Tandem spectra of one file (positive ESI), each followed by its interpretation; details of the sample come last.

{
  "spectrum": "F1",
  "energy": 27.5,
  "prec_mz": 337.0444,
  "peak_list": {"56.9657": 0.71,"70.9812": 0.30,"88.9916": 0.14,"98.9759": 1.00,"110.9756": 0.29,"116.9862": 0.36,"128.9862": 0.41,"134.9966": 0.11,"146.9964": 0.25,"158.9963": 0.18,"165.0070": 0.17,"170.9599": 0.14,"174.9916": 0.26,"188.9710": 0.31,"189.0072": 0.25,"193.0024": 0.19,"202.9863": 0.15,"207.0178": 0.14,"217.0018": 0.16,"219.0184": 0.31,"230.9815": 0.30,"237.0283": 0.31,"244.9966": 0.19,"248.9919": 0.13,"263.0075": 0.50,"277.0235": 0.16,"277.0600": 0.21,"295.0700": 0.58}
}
Likely calcium adduct ion: CaC10H17O10+. (p = 0.92).

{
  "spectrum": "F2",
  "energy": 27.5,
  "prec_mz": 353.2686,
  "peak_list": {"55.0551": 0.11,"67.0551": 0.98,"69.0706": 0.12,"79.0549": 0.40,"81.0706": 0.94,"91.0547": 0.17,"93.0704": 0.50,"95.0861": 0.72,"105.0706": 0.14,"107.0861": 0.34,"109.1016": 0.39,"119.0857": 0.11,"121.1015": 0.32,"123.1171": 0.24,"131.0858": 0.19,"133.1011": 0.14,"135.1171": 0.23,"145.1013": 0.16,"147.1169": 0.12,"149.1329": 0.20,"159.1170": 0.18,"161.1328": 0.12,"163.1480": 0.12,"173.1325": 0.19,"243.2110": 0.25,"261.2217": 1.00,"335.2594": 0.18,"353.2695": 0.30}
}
Tentatively the lipid MG 18:3 (C21H36O4, [M+H]+). (p = 0.57).
Fragment ions: 55.0551 C4H7+ | 67.0551 C5H7+ | 69.0706 C5H9+ | 79.0549 C6H7+ | 81.0706 C6H9+ | 91.0547 C7H7+ | 93.0704 C7H9+ | 95.0861 C7H11+ | 105.0706 C8H9+ | 107.0861 C8H11+ | 109.1016 C8H13+ | 119.0857 C9H11+ | 121.1015 C9H13+ | 123.1171 C9H15+ | 131.0858 C10H11+ | 133.1011 C10H13+ | 135.1171 C10H15+ | 145.1013 C11H13+ | 147.1169 C11H15+ | 149.1329 C11H17+ | 159.1170 C12H15+ (C9H22O4 lost) | 161.1328 C12H17+ (C9H20O4 lost) | 163.1480 C12H19+ (C9H18O4 lost) | 173.1325 C13H17+ (C8H20O4 lost) | 243.2110 C18H27+ (C3H10O4 lost) | 261.2217 C18H29O+ (C3H8O3 lost) | 335.2594 C21H35O3+ (H2O lost) | 353.2695 C21H37O4+ (precursor)

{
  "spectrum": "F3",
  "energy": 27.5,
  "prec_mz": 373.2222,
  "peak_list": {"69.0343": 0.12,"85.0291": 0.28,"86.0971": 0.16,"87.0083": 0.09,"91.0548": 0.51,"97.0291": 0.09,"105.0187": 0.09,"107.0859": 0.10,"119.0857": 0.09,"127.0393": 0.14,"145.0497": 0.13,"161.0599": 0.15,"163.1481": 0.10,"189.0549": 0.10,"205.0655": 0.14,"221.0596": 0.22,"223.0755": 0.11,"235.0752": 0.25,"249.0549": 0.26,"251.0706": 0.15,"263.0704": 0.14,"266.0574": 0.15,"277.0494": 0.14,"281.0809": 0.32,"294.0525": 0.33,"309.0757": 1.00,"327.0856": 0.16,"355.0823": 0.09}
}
Small ions: 163.1481 C12H19+, 145.0497 C6H9O4+, 127.0393 C6H7O3+, 119.0857 C9H11+, 107.0859 C8H11+, 105.0187 C3H5O4+, 97.0291 C5H5O2+, 91.0548 C7H7+, 87.0083 C3H3O3+, 86.0971 C5H12N+. Possible markers: 91.0548 (benzyl or tropylium), 86.0971 (leucine or isoleucine immonium).

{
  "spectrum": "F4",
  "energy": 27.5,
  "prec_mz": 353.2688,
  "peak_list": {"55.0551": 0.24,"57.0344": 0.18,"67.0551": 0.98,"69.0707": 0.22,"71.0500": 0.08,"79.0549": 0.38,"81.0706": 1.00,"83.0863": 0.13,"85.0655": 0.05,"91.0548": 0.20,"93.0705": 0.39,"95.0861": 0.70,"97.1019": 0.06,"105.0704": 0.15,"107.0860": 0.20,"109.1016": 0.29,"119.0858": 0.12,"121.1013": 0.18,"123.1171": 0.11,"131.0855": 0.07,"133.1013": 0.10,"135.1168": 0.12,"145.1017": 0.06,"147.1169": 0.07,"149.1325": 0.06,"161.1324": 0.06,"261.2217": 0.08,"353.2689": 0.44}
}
Tentatively the lipid MG 18:3 (C21H36O4, [M+H]+). (p = 0.56).
Fragment ions: 55.0551 C4H7+ | 57.0344 C3H5O+ | 67.0551 C5H7+ | 69.0707 C5H9+ | 71.0500 C4H7O+ | 79.0549 C6H7+ | 81.0706 C6H9+ | 83.0863 C6H11+ | 85.0655 C5H9O+ | 91.0548 C7H7+ | 93.0705 C7H9+ | 95.0861 C7H11+ | 97.1019 C7H13+ | 105.0704 C8H9+ | 107.0860 C8H11+ | 109.1016 C8H13+ | 119.0858 C9H11+ | 121.1013 C9H13+ | 123.1171 C9H15+ | 131.0855 C10H11+ | 133.1013 C10H13+ | 135.1168 C10H15+ | 145.1017 C11H13+ | 147.1169 C11H15+ | 149.1325 C11H17+ | 161.1324 C12H17+ (C9H20O4 lost) | 261.2217 C18H29O+ (C3H8O3 lost) | 353.2689 C21H37O4+ (precursor)

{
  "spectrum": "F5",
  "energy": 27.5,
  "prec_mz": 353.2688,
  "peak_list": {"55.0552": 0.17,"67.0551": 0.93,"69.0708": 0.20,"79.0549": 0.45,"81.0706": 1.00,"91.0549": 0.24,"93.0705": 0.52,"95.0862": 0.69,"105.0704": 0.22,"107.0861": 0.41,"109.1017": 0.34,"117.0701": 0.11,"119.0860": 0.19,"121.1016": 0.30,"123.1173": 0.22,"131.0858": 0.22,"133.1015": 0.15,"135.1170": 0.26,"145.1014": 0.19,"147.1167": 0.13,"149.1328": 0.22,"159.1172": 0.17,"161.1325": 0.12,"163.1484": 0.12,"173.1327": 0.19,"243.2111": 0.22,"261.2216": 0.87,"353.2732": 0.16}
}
Tentatively the lipid MG 18:3 (C21H36O4, [M+H]+). (p = 0.57).
Fragment ions: 55.0552 C4H7+ | 67.0551 C5H7+ | 69.0708 C5H9+ | 79.0549 C6H7+ | 81.0706 C6H9+ | 91.0549 C7H7+ | 93.0705 C7H9+ | 95.0862 C7H11+ | 105.0704 C8H9+ | 107.0861 C8H11+ | 109.1017 C8H13+ | 117.0701 C9H9+ | 119.0860 C9H11+ | 121.1016 C9H13+ | 123.1173 C9H15+ | 131.0858 C10H11+ | 133.1015 C10H13+ | 135.1170 C10H15+ | 145.1014 C11H13+ | 147.1167 C11H15+ | 149.1328 C11H17+ | 159.1172 C12H15+ (C9H22O4 lost) | 161.1325 C12H17+ (C9H20O4 lost) | 163.1484 C12H19+ (C9H18O4 lost) | 173.1327 C13H17+ (C8H20O4 lost) | 243.2111 C18H27+ (C3H10O4 lost) | 261.2216 C18H29O+ (C3H8O3 lost) | 353.2732 C21H37O4+ (precursor)

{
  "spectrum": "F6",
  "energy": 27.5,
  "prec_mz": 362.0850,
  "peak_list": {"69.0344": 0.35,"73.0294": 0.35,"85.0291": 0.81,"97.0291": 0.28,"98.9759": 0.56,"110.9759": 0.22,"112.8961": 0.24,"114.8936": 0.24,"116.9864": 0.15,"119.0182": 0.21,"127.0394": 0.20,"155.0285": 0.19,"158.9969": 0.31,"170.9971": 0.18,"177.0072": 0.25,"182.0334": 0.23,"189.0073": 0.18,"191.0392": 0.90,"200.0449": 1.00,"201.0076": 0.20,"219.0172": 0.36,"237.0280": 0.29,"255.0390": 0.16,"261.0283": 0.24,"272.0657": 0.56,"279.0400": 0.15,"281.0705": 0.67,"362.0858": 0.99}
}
Small ions: 127.0394 C6H7O3+, 97.0291 C5H5O2+.

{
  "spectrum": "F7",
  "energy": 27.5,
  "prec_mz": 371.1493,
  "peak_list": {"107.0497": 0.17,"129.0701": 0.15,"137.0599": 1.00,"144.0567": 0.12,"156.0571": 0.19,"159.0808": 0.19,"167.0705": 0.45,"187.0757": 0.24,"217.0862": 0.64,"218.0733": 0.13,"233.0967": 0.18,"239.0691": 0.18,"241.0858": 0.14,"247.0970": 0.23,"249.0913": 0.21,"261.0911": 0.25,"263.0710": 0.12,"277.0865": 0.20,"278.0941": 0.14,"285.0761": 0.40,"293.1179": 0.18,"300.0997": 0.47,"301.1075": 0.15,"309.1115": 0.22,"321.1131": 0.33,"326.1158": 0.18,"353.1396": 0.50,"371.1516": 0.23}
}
Tentatively Medioresil, COc1cc(C2OCC3C(c4cc(OC)c(O)c(OC)c4)OCC23)ccc1O (C21H24O7, [M+H-H2O]+). (p = 0.52).
Fragment ions: 107.0497 C7H7O+ | 129.0701 C10H9+ | 137.0599 C8H9O2+ | 144.0567 C10H8O+• | 156.0571 C11H8O+• | 159.0808 C11H11O+ | 167.0705 C9H11O3+ | 187.0757 C12H11O2+ (C9H12O4 lost) | 217.0862 C13H13O3+ (C8H10O3 lost) | 218.0733 C16H10O+• | 233.0967 C17H13O+ (C4H10O5 lost) | 241.0858 C15H13O3+ (C6H10O3 lost) | 247.0970 C14H15O4+ (C7H8O2 lost) | 249.0913 C17H13O2+ (C4H10O4 lost) | 261.0911 C18H13O2+ (C3H10O4 lost) | 277.0865 C18H13O3+ (C3H10O3 lost) | 278.0941 C18H14O3+• | 285.0761 C16H13O5+ (C5H10O lost) | 293.1179 C19H17O3+ (C2H6O3 lost) | 300.0997 C17H16O5+• | 301.1075 C17H17O5+ (C4H6O lost) | 321.1131 C20H17O4+ (CH6O2 lost) | 326.1158 C19H18O5+• | 353.1396 C21H21O5+ (H2O lost) | 371.1516 C21H23O6+ (precursor)
Candidates for C21H24O7 [M+H-H2O]+, with the chance of each: Medioresil, COc1cc(C2OCC3C(c4cc(OC)c(O)c(OC)c4)OCC23)ccc1O (52%) | none of these (48%)

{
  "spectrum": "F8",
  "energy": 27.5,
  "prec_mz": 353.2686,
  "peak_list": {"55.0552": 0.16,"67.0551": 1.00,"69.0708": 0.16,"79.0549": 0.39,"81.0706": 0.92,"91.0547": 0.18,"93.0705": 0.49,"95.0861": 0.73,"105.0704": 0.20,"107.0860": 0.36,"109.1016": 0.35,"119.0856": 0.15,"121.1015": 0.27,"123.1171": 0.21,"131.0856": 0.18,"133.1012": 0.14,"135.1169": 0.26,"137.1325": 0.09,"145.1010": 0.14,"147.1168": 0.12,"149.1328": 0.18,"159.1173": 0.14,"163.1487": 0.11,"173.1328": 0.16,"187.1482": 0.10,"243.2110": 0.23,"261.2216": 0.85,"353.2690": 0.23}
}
Tentatively the lipid MG 18:3 (C21H36O4, [M+H]+). (p = 0.57).
Fragment ions: 55.0552 C4H7+ | 67.0551 C5H7+ | 69.0708 C5H9+ | 79.0549 C6H7+ | 81.0706 C6H9+ | 91.0547 C7H7+ | 93.0705 C7H9+ | 95.0861 C7H11+ | 105.0704 C8H9+ | 107.0860 C8H11+ | 109.1016 C8H13+ | 119.0856 C9H11+ | 121.1015 C9H13+ | 123.1171 C9H15+ | 131.0856 C10H11+ | 133.1012 C10H13+ | 135.1169 C10H15+ | 137.1325 C10H17+ | 145.1010 C11H13+ | 147.1168 C11H15+ | 149.1328 C11H17+ | 159.1173 C12H15+ (C9H22O4 lost) | 163.1487 C12H19+ (C9H18O4 lost) | 173.1328 C13H17+ (C8H20O4 lost) | 187.1482 C14H19+ (C7H18O4 lost) | 243.2110 C18H27+ (C3H10O4 lost) | 261.2216 C18H29O+ (C3H8O3 lost) | 353.2690 C21H37O4+ (precursor)

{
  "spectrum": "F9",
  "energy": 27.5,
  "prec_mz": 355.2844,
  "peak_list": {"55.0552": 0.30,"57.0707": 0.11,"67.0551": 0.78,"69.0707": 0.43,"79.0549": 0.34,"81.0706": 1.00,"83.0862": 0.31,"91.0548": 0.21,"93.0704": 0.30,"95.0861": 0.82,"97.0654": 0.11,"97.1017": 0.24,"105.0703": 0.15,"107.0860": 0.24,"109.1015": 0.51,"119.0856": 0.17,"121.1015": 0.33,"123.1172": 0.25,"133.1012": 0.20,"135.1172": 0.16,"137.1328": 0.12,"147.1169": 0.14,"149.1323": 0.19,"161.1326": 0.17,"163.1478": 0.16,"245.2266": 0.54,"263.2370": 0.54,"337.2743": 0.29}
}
C21H39O4+; most likely C21H38O4 as [M+H]+. No structure assigned. (p = 0.97).
Fragment ions: 55.0552 C4H7+ | 57.0707 C4H9+ | 67.0551 C5H7+ | 69.0707 C5H9+ | 79.0549 C6H7+ | 81.0706 C6H9+ | 83.0862 C6H11+ | 91.0548 C7H7+ | 93.0704 C7H9+ | 95.0861 C7H11+ | 97.0654 C6H9O+ | 97.1017 C7H13+ | 105.0703 C8H9+ | 107.0860 C8H11+ | 109.1015 C8H13+ | 119.0856 C9H11+ | 121.1015 C9H13+ | 123.1172 C9H15+ | 133.1012 C10H13+ | 135.1172 C10H15+ | 137.1328 C10H17+ | 147.1169 C11H15+ | 149.1323 C11H17+ | 161.1326 C12H17+ (C9H22O4 lost) | 163.1478 C12H19+ (C9H20O4 lost) | 245.2266 C18H29+ (C3H10O4 lost) | 263.2370 C18H31O+ (C3H8O3 lost) | 337.2743 C21H37O3+ (H2O lost)

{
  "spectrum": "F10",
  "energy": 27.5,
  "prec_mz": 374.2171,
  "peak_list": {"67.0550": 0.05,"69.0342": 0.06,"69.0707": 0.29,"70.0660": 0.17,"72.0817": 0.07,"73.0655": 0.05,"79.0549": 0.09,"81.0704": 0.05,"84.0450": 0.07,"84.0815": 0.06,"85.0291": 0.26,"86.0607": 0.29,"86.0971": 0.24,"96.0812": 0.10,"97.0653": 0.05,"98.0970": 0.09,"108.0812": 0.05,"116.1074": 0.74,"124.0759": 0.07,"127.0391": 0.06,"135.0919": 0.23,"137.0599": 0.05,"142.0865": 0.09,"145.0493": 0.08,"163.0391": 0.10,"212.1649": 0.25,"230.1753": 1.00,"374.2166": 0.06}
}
Ranked ion formulas (unconfirmed): C18H32NO7+, score 0.55. Under C18H32NO7+: fragment formulas: 230.1753 C12H24NO3+, 212.1649 C12H22NO2+, 163.0391 C9H7O3+, 145.0493 C6H9O4+, 137.0599 C8H9O2+, 127.0391 C6H7O3+, 97.0653 C6H9O+, 85.0291 C4H5O2+, 81.0704 C6H9+, 79.0549 C6H7+, 73.0655 C4H9O+, 69.0707 C5H9+, 69.0342 C4H5O+, 67.0550 C5H7+. Neutral losses: C6H10O5 to 212.1649.

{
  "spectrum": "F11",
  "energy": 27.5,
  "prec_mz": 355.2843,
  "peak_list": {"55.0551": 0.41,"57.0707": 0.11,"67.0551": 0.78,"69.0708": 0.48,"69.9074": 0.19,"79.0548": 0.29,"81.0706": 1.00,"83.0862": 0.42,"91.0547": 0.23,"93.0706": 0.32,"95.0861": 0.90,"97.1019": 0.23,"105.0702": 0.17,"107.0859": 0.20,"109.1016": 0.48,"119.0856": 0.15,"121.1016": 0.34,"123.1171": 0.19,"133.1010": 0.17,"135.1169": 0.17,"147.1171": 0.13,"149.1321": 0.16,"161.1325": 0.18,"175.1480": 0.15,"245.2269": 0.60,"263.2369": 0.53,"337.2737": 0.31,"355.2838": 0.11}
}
C21H39O4+; most likely C21H38O4 as [M+H]+. No structure assigned. (p = 0.96).
Fragment ions: 55.0551 C4H7+ | 57.0707 C4H9+ | 67.0551 C5H7+ | 69.0708 C5H9+ | 79.0548 C6H7+ | 81.0706 C6H9+ | 83.0862 C6H11+ | 91.0547 C7H7+ | 93.0706 C7H9+ | 95.0861 C7H11+ | 97.1019 C7H13+ | 105.0702 C8H9+ | 107.0859 C8H11+ | 109.1016 C8H13+ | 119.0856 C9H11+ | 121.1016 C9H13+ | 123.1171 C9H15+ | 133.1010 C10H13+ | 135.1169 C10H15+ | 147.1171 C11H15+ | 149.1321 C11H17+ | 161.1325 C12H17+ (C9H22O4 lost) | 175.1480 C13H19+ (C8H20O4 lost) | 245.2269 C18H29+ (C3H10O4 lost) | 263.2369 C18H31O+ (C3H8O3 lost) | 337.2737 C21H37O3+ (H2O lost) | 355.2838 C21H39O4+ (precursor)

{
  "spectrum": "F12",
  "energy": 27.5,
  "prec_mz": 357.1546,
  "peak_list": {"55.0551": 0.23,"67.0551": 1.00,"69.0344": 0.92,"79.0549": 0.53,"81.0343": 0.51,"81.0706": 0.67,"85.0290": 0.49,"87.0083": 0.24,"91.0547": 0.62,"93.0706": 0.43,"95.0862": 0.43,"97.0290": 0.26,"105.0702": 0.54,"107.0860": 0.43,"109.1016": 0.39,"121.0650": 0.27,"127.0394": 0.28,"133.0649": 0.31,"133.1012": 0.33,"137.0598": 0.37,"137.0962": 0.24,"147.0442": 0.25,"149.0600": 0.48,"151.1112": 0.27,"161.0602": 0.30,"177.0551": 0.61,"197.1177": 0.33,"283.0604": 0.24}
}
Ion formula probably C17H25O8+. (p = 0.85).
Fragment ions: 55.0551 C4H7+ | 67.0551 C5H7+ | 69.0344 C4H5O+ | 79.0549 C6H7+ | 81.0343 C5H5O+ | 81.0706 C6H9+ | 85.0290 C4H5O2+ | 87.0083 C3H3O3+ | 91.0547 C7H7+ | 93.0706 C7H9+ | 95.0862 C7H11+ | 97.0290 C5H5O2+ | 105.0702 C8H9+ | 107.0860 C8H11+ | 109.1016 C8H13+ | 121.0650 C8H9O+ | 127.0394 C6H7O3+ | 133.0649 C9H9O+ | 133.1012 C10H13+ | 137.0598 C8H9O2+ | 137.0962 C9H13O+ | 147.0442 C9H7O2+ | 149.0600 C9H9O2+ | 151.1112 C10H15O+ | 161.0602 C10H9O2+ (C7H16O6 lost) | 177.0551 C10H9O3+ (C7H16O5 lost) | 197.1177 C11H17O3+ (C6H8O5 lost)

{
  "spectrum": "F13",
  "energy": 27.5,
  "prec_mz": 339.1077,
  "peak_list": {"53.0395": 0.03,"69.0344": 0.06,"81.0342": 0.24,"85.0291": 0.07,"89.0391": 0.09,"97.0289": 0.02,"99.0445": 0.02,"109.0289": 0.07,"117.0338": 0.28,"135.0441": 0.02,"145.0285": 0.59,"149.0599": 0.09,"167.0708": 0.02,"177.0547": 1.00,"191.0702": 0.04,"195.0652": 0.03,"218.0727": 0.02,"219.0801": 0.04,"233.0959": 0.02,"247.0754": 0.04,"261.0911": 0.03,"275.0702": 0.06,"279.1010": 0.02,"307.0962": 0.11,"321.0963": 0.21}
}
[M+H-H2O]+ of C16H20O9; a weak lead is HY-N2723, COc1cc(C=CC(=O)OCC2OC(O)C(O)C(O)C2O)ccc1O or something close to it. Class: Cinnamic acids and derivatives. (p = 0.51).
Fragment ions: 69.0344 C4H5O+ | 81.0342 C5H5O+ | 85.0291 C4H5O2+ | 89.0391 C7H5+ | 109.0289 C6H5O2+ | 117.0338 C8H5O+ | 145.0285 C9H5O2+ (C7H14O6 lost) | 149.0599 C9H9O2+ (C7H10O6 lost) | 177.0547 C10H9O3+ (C6H10O5 lost)
Candidates for C16H20O9 [M+H-H2O]+, with the chance of each: HY-N2723, COc1cc(C=CC(=O)OCC2OC(O)C(O)C(O)C2O)ccc1O (19%) | Feruloyl Hexoside, COc1cc(C=CC(=O)OC2OC(CO)C(O)C(O)C2O)ccc1O (14%) | none of these (67%)

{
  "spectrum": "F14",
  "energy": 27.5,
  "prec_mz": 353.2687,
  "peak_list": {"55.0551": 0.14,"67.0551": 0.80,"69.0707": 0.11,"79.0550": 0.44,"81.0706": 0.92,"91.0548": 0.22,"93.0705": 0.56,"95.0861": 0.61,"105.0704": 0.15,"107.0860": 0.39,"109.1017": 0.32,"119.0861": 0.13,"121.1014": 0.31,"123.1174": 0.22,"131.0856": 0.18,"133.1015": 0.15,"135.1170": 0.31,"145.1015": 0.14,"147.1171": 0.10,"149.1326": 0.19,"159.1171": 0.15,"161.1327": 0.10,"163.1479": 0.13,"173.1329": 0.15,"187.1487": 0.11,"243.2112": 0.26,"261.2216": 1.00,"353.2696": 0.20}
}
Tentatively the lipid MG 18:3 (C21H36O4, [M+H]+). (p = 0.57).
Fragment ions: 55.0551 C4H7+ | 67.0551 C5H7+ | 69.0707 C5H9+ | 79.0550 C6H7+ | 81.0706 C6H9+ | 91.0548 C7H7+ | 93.0705 C7H9+ | 95.0861 C7H11+ | 105.0704 C8H9+ | 107.0860 C8H11+ | 109.1017 C8H13+ | 119.0861 C9H11+ | 121.1014 C9H13+ | 123.1174 C9H15+ | 131.0856 C10H11+ | 133.1015 C10H13+ | 135.1170 C10H15+ | 145.1015 C11H13+ | 147.1171 C11H15+ | 149.1326 C11H17+ | 159.1171 C12H15+ (C9H22O4 lost) | 161.1327 C12H17+ (C9H20O4 lost) | 163.1479 C12H19+ (C9H18O4 lost) | 173.1329 C13H17+ (C8H20O4 lost) | 187.1487 C14H19+ (C7H18O4 lost) | 243.2112 C18H27+ (C3H10O4 lost) | 261.2216 C18H29O+ (C3H8O3 lost) | 353.2696 C21H37O4+ (precursor)

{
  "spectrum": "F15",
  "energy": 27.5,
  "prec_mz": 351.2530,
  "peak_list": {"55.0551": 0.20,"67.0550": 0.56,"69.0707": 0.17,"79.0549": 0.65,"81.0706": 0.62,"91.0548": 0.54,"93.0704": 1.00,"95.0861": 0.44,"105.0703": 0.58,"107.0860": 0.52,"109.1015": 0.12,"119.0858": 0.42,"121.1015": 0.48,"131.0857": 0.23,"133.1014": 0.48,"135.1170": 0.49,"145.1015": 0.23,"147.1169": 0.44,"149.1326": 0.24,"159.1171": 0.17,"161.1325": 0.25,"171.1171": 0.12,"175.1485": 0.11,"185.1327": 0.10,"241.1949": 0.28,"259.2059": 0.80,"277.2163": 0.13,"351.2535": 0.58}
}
C21H35O4+; most likely C21H34O4 as [M+H]+. No structure assigned. (p = 0.93).
Fragment ions: 55.0551 C4H7+ | 67.0550 C5H7+ | 69.0707 C5H9+ | 79.0549 C6H7+ | 81.0706 C6H9+ | 91.0548 C7H7+ | 93.0704 C7H9+ | 95.0861 C7H11+ | 105.0703 C8H9+ | 107.0860 C8H11+ | 109.1015 C8H13+ | 119.0858 C9H11+ | 121.1015 C9H13+ | 131.0857 C10H11+ | 133.1014 C10H13+ | 135.1170 C10H15+ | 145.1015 C11H13+ | 147.1169 C11H15+ | 149.1326 C11H17+ | 159.1171 C12H15+ (C9H20O4 lost) | 161.1325 C12H17+ (C9H18O4 lost) | 171.1171 C13H15+ (C8H20O4 lost) | 175.1485 C13H19+ (C8H16O4 lost) | 185.1327 C14H17+ (C7H18O4 lost) | 241.1949 C18H25+ (C3H10O4 lost) | 259.2059 C18H27O+ (C3H8O3 lost) | 277.2163 C18H29O2+ (C3H6O2 lost) | 351.2535 C21H35O4+ (precursor)

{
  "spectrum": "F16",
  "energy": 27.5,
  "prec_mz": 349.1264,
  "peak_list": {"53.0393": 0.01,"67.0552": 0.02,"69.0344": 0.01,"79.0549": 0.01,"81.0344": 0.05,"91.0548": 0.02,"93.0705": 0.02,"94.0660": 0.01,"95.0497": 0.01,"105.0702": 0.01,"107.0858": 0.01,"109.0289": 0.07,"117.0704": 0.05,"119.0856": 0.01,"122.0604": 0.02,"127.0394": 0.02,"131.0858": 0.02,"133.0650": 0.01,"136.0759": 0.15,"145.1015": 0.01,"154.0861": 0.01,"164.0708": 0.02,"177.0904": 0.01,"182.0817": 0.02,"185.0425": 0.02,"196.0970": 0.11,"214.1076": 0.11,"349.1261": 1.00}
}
Small ions: 145.1015 C11H13+, 136.0759 C8H10NO+, 131.0858 C10H11+, 127.0394 C6H7O3+, 122.0604 C7H8NO+, 119.0856 C9H11+, 117.0704 C9H9+, 109.0289 C6H5O2+, 107.0858 C8H11+, 105.0702 C8H9+, 95.0497 C6H7O+, 93.0705 C7H9+, 91.0548 C7H7+, 79.0549 C6H7+. Possible markers: 136.0759 (tyrosine immonium).

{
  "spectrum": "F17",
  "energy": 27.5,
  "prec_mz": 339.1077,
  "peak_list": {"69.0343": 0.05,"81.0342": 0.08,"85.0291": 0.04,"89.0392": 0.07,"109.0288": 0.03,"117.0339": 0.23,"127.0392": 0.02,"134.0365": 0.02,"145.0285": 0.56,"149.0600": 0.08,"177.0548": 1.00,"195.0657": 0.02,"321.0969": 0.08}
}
[M+H-H2O]+ of C16H20O9; a weak lead is HY-N2723, COc1cc(C=CC(=O)OCC2OC(O)C(O)C(O)C2O)ccc1O or something close to it. (p = 0.51).
Fragment ions: 69.0343 C4H5O+ | 81.0342 C5H5O+ | 85.0291 C4H5O2+ | 89.0392 C7H5+ | 117.0339 C8H5O+ | 145.0285 C9H5O2+ (C7H14O6 lost) | 149.0600 C9H9O2+ (C7H10O6 lost) | 177.0548 C10H9O3+ (C6H10O5 lost) | 321.0969 C16H17O7+ (H2O lost)
Candidates for C16H20O9 [M+H-H2O]+, with the chance of each: HY-N2723, COc1cc(C=CC(=O)OCC2OC(O)C(O)C(O)C2O)ccc1O (19%) | Feruloyl Hexoside, COc1cc(C=CC(=O)OC2OC(CO)C(O)C(O)C2O)ccc1O (14%) | none of these (67%)

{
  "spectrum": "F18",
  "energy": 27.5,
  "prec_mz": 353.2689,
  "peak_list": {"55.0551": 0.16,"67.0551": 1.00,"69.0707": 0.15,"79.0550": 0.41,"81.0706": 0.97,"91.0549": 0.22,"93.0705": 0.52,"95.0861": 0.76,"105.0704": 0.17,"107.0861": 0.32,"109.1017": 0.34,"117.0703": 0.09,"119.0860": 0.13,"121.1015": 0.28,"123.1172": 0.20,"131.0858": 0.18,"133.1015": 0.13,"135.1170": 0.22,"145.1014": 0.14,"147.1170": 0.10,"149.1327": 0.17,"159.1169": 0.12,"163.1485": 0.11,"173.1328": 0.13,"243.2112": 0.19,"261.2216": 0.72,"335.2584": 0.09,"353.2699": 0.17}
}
Tentatively the lipid MG 18:3 (C21H36O4, [M+H]+). (p = 0.57).
Fragment ions: 55.0551 C4H7+ | 67.0551 C5H7+ | 69.0707 C5H9+ | 79.0550 C6H7+ | 81.0706 C6H9+ | 91.0549 C7H7+ | 93.0705 C7H9+ | 95.0861 C7H11+ | 105.0704 C8H9+ | 107.0861 C8H11+ | 109.1017 C8H13+ | 117.0703 C9H9+ | 119.0860 C9H11+ | 121.1015 C9H13+ | 123.1172 C9H15+ | 131.0858 C10H11+ | 133.1015 C10H13+ | 135.1170 C10H15+ | 145.1014 C11H13+ | 147.1170 C11H15+ | 149.1327 C11H17+ | 159.1169 C12H15+ (C9H22O4 lost) | 163.1485 C12H19+ (C9H18O4 lost) | 173.1328 C13H17+ (C8H20O4 lost) | 243.2112 C18H27+ (C3H10O4 lost) | 261.2216 C18H29O+ (C3H8O3 lost) | 335.2584 C21H35O3+ (H2O lost) | 353.2699 C21H37O4+ (precursor)

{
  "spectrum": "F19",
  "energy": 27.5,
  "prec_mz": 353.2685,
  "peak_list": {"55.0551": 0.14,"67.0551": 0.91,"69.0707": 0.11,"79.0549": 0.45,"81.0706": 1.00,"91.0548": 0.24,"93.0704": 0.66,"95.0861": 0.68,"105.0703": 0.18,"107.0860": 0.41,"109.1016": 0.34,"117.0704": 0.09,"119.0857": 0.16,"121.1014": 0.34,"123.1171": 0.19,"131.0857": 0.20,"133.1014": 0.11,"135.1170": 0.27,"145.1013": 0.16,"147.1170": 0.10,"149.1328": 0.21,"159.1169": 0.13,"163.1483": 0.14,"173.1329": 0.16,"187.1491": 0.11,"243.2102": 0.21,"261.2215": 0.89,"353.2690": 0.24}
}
Tentatively the lipid MG 18:3 (C21H36O4, [M+H]+). (p = 0.57).
Fragment ions: 55.0551 C4H7+ | 67.0551 C5H7+ | 69.0707 C5H9+ | 79.0549 C6H7+ | 81.0706 C6H9+ | 91.0548 C7H7+ | 93.0704 C7H9+ | 95.0861 C7H11+ | 105.0703 C8H9+ | 107.0860 C8H11+ | 109.1016 C8H13+ | 117.0704 C9H9+ | 119.0857 C9H11+ | 121.1014 C9H13+ | 123.1171 C9H15+ | 131.0857 C10H11+ | 133.1014 C10H13+ | 135.1170 C10H15+ | 145.1013 C11H13+ | 147.1170 C11H15+ | 149.1328 C11H17+ | 159.1169 C12H15+ (C9H22O4 lost) | 163.1483 C12H19+ (C9H18O4 lost) | 173.1329 C13H17+ (C8H20O4 lost) | 187.1491 C14H19+ (C7H18O4 lost) | 261.2215 C18H29O+ (C3H8O3 lost) | 353.2690 C21H37O4+ (precursor)

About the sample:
Organism listed for the study: Perilla frutescens
Mass spectrometer: Q Exactive
Project: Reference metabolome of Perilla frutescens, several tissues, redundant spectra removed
